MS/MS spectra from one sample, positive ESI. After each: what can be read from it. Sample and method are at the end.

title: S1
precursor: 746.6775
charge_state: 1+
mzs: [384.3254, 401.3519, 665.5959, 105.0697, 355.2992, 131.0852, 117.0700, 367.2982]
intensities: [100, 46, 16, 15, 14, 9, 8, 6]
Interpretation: By mass alone: 131.0852 C10H11+, 117.0700 C9H9+, 105.0697 C8H9+. Candidate ion formulas, none certain: C44H93NO5P+, score 0.45. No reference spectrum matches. Retention 133 s.

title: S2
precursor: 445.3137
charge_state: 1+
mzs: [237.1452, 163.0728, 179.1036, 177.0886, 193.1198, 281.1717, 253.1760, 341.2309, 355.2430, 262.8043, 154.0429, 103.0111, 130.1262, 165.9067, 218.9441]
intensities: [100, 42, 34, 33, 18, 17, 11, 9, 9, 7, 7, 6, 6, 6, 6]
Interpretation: No confident formula. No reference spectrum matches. Retention 134 s.

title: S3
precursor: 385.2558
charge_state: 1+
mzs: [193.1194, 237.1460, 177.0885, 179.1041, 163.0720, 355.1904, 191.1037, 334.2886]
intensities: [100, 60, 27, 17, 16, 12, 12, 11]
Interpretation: Candidate ion formulas, none certain: C19H38NaO6+, score 0.29. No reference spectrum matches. Retention 141 s.

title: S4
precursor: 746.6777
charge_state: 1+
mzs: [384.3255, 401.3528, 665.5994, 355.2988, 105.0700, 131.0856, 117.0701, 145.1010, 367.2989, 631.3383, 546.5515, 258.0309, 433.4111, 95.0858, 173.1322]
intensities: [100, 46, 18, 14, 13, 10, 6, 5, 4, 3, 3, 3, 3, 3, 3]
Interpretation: By mass alone: 145.1010 C11H13+, 131.0856 C10H11+, 117.0701 C9H9+, 105.0700 C8H9+. Candidate ion formulas, none certain: C44H93NO5P+, score 0.45. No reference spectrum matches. Retention 140 s.

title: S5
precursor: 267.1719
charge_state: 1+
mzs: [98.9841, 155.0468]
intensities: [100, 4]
ann: ["H4O4P+", "C4H12O4P+"]
Interpretation: [M+H]+ of C12H27O4P, probably Tributyl phosphate, CCCCOP(=O)(OCCCC)OCCCC. Likely class: Organic phosphoric acids and derivatives. Retention 139 s.
Possible structures for C12H27O4P [M+H]+ (probability): Tributyl phosphate, CCCCOP(=O)(OCCCC)OCCCC (0.80) | Triisobutyl phosphate, CC(C)COP(=O)(OCC(C)C)OCC(C)C (0.04) | none of these (0.16)

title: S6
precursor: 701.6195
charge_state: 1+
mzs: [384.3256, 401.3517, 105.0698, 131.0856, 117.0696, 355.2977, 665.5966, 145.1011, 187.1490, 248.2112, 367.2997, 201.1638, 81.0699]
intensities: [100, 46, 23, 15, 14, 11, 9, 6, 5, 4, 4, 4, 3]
ann: ["C26H42NO+", "C26H45N2O+", "C8H9+", "C10H11+", "C9H9+", "C25H39O+", "C44H77N2O2+ (loss of 2 H2O)", "C11H13+", null, null, null, null, null]
Interpretation: Tentatively CCCCCCC(O)CCCCCCCCCCC(=O)NCc1cccc(CNC(=O)CCCCCCCCCCC(O)CCCCCC)c1 or a related isomer (C44H80N2O4, [M+H]+). Likely class: Fatty Acyls. Retention 140 s.
Possible structures for C44H80N2O4 [M+H]+ (probability): CCCCCCC(O)CCCCCCCCCCC(=O)NCc1cccc(CNC(=O)CCCCCCCCCCC(O)CCCCCC)c1 (0.53) | none of these (0.47)

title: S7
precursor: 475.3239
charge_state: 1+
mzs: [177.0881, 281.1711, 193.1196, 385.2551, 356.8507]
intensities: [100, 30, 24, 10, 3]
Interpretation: No confident formula. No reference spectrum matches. Retention 133 s.

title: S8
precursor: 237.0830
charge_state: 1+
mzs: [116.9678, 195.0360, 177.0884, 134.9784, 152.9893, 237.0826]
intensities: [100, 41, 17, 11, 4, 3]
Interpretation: Probably not a sample metabolite as such: calcium adduct ion, CaC8H21O3S+. Retention 138 s.

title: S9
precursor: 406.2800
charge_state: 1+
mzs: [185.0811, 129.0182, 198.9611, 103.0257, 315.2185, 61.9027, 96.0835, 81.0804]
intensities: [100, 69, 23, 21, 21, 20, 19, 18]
ann: ["C9H13O4+", "C5H5O4+", null, null, "C20H29NO2+•", null, null, null]
Interpretation: The ion is C20H40NO7+. This scan alone may not settle the call. Retention 135 s.

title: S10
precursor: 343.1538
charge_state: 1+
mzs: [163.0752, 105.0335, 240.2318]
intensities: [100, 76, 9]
ann: ["C10H11O2+", "C7H5O+", null]
Interpretation: [M+H]+ of C20H22O5; best candidate, uncertain: Di(propylene glycol) dibenzoate, CC(COCC(C)OC(=O)c1ccccc1)OC(=O)c1ccccc1. Retention 138 s.
Possible structures for C20H22O5 [M+H]+ (probability): Di(propylene glycol) dibenzoate, CC(COCC(C)OC(=O)c1ccccc1)OC(=O)c1ccccc1 (0.60) | 2-(2-benzoyloxypropoxy)propyl benzoate, CC(COC(=O)c1ccccc1)OCC(C)OC(=O)c1ccccc1 (0.11) | 3-(3-benzoyloxypropoxy)propyl benzoate, O=C(OCCCOCCCOC(=O)c1ccccc1)c1ccccc1 (0.10) | 2-(1-benzoyloxypropan-2-yloxy)propyl benzoate, CC(COC(=O)c1ccccc1)OC(C)COC(=O)c1ccccc1 (0.09) | none of these (0.10)

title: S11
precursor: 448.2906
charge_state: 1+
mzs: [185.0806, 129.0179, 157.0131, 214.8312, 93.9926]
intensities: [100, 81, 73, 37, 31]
ann: ["C9H13O4+", "C5H5O4+", "C6H5O5+", null, "C4NO2+"]
Interpretation: Best ion formula, uncertain: C22H42NO8+. Retention 140 s.
Possible structures for C22H38O8 [M+NH4]+ (probability): 2-(2-hexadecanoyloxy-2-oxoethyl)-2-hydroxybutanedioic acid, CCCCCCCCCCCCCCCC(=O)OC(=O)CC(O)(CC(=O)O)C(=O)O (0.12) | none of these (0.88)

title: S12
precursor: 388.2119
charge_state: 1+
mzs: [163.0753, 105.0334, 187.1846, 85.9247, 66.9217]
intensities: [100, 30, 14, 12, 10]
ann: ["C10H11O2+", "C7H5O+", null, null, null]
Interpretation: Best ion formula, uncertain: C22H30NO5+. Retention 141 s.
Possible structures for C22H29NO5 [M+H]+ (probability): CCOC(=O)c1cc(C(C)(C)C)oc1CNC(=O)c1c(C)oc2c1CCCC2 (0.12) | none of these (0.88)

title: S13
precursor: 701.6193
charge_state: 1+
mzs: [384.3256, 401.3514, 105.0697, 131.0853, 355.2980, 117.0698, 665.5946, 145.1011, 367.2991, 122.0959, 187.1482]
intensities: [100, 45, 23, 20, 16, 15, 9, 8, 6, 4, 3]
ann: ["C26H42NO+", "C26H45N2O+", "C8H9+", "C10H11+", "C25H39O+", "C9H9+", "C44H77N2O2+ (loss of 2 H2O)", "C11H13+", "C26H39O+", null, null]
Interpretation: Tentatively CCCCCCC(O)CCCCCCCCCCC(=O)NCc1cccc(CNC(=O)CCCCCCCCCCC(O)CCCCCC)c1 or a related isomer (C44H80N2O4, [M+H]+). Retention 133 s.
Possible structures for C44H80N2O4 [M+H]+ (probability): CCCCCCC(O)CCCCCCCCCCC(=O)NCc1cccc(CNC(=O)CCCCCCCCCCC(O)CCCCCC)c1 (0.54) | none of these (0.46)

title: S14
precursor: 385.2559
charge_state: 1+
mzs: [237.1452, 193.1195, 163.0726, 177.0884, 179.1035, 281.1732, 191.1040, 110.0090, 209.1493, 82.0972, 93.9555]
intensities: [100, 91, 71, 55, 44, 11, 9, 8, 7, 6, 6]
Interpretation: Candidate ion formulas, none certain: C19H38NaO6+, score 0.29. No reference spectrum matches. Retention 135 s.

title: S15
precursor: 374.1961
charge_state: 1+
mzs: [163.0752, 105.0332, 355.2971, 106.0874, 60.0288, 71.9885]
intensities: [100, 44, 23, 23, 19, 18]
ann: ["C10H11O2+", "C7H5O+", null, null, null, null]
Interpretation: Best ion formula, uncertain: C21H28NO5+. Retention 137 s.

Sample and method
Organism: Homo sapiens
Mass spectrometer: Thermo Q Exactive Orbitrap
Preparation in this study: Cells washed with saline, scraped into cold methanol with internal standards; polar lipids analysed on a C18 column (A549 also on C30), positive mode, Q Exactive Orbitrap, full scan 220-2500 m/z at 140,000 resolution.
Method: reversed phase C30, positive mode
Genotype: wild type
Time: 24 hours
Material: lung cancer cells
Strain: A549
Data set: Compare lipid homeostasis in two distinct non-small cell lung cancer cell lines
